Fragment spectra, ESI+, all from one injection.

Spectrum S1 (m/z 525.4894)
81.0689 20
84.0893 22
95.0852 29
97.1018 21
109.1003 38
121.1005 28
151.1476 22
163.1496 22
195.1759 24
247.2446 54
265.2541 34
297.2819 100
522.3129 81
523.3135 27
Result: Ion formula probably C33H65O4+. Some main peaks are unassigned, so the spectrum may be mixed. Elutes at 9.3 min.

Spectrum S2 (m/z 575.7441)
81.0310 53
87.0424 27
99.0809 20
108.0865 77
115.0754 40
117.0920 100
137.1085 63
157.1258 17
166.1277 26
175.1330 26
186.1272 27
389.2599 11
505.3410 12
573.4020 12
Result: Fragments with one fitting formula: 137.1085 C8H13N2+, 117.0920 C6H13O2+, 115.0754 C6H11O2+, 99.0809 C6H11O+. No confident formula. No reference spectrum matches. Elutes at 9.2 min.

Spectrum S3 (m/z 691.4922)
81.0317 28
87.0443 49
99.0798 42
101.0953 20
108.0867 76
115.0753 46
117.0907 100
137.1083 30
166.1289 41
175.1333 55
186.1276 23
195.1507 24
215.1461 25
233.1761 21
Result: Fragments with one fitting formula: 137.1083 C8H13N2+, 87.0443 C4H7O2+. No confident formula. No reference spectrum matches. Elutes at 9.0 min.

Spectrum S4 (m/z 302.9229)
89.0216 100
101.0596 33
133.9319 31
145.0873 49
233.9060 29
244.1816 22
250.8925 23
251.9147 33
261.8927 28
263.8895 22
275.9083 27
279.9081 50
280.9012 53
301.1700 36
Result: No confident formula. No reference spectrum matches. Elutes at 9.7 min.

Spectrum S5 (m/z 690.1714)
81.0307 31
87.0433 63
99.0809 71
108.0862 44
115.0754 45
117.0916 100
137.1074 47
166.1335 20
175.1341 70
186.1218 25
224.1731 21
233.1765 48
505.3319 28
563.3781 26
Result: Fragments with one fitting formula: 137.1074 C8H13N2+, 117.0916 C6H13O2+, 115.0754 C6H11O2+, 99.0809 C6H11O+. No confident formula. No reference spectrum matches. Elutes at 9.3 min.

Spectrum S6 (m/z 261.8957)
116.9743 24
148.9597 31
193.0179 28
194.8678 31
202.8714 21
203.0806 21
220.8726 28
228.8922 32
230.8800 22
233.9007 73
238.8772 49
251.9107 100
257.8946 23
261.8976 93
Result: Reads as inorganic or metal-containing ion. Elutes at 9.5 min.

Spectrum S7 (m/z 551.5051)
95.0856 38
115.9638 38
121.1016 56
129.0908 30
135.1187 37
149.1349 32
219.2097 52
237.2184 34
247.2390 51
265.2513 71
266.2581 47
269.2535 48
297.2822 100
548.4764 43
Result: Ion formula probably C35H67O4+. Some main peaks are unassigned, so the spectrum may be mixed. Elutes at 9.4 min.

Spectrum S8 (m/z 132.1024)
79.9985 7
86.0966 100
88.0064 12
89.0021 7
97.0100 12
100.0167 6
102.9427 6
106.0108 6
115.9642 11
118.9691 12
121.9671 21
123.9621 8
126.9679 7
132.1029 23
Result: [M+H]+ of C6H13NO2; a weak lead is Leucine, CC(C)CC(N)C(=O)O or something close to it. Likely class: Carboxylic acids and derivatives. Elutes at 10.0 min.
Peak assignments: 86.0966 = C5H12N+ (CH2O2 lost) | 132.1029 = C6H14NO2+ precursor
Possible structures for C6H13NO2 [M+H]+ (probability): Leucine, CC(C)CC(N)C(=O)O, p=66% | Isoleucine, CCC(C)C(N)C(=O)O, p=6% | none of these, p=28%

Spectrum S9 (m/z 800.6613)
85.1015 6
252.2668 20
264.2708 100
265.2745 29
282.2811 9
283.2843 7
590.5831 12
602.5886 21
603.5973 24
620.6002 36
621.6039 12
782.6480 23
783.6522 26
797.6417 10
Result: The ion is C46H90NO9+. Elutes at 9.1 min.

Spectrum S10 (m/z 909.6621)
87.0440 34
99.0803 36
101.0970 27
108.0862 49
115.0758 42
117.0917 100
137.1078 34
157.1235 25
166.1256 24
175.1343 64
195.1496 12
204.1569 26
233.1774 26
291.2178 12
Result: Fragments with one fitting formula: 157.1235 C9H17O2+, 137.1078 C8H13N2+, 117.0917 C6H13O2+, 115.0758 C6H11O2+, 101.0970 C6H13O+, 87.0440 C4H7O2+. No confident formula. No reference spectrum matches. Elutes at 9.5 min.

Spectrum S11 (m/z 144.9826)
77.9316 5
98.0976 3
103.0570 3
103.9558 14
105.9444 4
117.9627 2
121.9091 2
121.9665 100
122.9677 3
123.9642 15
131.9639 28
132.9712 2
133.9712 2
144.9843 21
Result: Reads as inorganic or metal-containing ion. Elutes at 9.4 min.

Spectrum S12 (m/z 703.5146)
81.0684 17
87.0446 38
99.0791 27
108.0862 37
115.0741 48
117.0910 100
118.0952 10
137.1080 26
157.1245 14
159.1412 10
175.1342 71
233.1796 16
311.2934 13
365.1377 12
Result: Fragments with one fitting formula: 137.1080 C8H13N2+, 87.0446 C4H7O2+. No confident formula. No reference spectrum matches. Elutes at 9.7 min.

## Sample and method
Organism or sample type: Homo sapiens
Mass spectrometer: maXis
This injection: extract: 90% ethanol; cesarean delivery: No; treatment: antibiotic use: Never; clinical group: rotavirus vaccine responder; material: stool
Dataset: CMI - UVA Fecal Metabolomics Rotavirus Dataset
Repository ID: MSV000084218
